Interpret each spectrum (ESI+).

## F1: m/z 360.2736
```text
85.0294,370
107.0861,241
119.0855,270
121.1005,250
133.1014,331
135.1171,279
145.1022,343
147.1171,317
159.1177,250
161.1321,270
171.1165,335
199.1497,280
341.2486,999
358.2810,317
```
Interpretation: Ion formula C19H38NO5+; adduct and structure open. This scan alone may not settle the call. Estimated probability 0.96. Retention time: 312 s.
Peak formulas, by exact mass: 171.1165: C13H15+; 161.1321: C12H17+; 159.1177: C12H15+; 147.1171: C11H15+; 145.1022: C11H13+; 135.1171: C10H15+; 133.1014: C10H13+; 121.1005: C9H13+; 119.0855: C9H11+; 107.0861: C8H11+; 85.0294: C4H5O2+

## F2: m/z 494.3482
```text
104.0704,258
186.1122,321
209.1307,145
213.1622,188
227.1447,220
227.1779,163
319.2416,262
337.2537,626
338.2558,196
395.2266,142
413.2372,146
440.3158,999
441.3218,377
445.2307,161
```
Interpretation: Mass differences fit 3 H2O to 440.3158. Low-mass fragments fit 104.0704 C4H10NO2+. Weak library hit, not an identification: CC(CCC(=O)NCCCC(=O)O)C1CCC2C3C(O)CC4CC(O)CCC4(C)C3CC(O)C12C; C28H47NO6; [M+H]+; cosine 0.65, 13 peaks. Retention time: 314 s.

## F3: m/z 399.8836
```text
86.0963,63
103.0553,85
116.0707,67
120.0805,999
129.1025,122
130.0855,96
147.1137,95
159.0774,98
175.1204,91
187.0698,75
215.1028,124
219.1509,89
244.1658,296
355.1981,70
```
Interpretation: Low-mass fragments fit 129.1025 C6H13N2O+, 120.0805 C8H10N+, 116.0707 C5H10NO2+, 86.0963 C5H12N+. Retention time: 183 s.

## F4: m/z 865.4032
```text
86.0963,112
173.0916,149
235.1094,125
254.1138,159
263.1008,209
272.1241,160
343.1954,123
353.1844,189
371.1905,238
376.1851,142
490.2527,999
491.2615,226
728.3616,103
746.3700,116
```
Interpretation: Low-mass fragments fit 173.0916 C7H13N2O3+, 86.0963 C5H12N+. Retention time: 234 s.

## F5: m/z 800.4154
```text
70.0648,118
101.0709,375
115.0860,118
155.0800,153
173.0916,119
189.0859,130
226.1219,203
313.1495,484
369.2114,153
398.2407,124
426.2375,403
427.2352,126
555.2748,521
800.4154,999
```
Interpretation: Ion formula probably C34H58N9O13+. Estimated probability 0.70. Retention time: 219 s.
Peak formulas, by exact mass: 800.4154: C34H58N9O13+ (precursor); 369.2114: C16H33O9+; 226.1219: C15H16NO+; 173.0916: C7H13N2O3+; 155.0800: C5H9N5O+•; 115.0860: C5H11N2O+; 101.0709: C4H9N2O+; 70.0648: C4H8N+

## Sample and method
Source: Acinonyx jubatus
MS platform: maXis
Preparation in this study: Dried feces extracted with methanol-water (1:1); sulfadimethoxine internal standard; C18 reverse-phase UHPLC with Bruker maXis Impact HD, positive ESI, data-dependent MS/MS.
Material: feces
Method: C18 positive ESI maXis
Health: unhealthy
Treatment: original diet (Special Beef)
Dataset: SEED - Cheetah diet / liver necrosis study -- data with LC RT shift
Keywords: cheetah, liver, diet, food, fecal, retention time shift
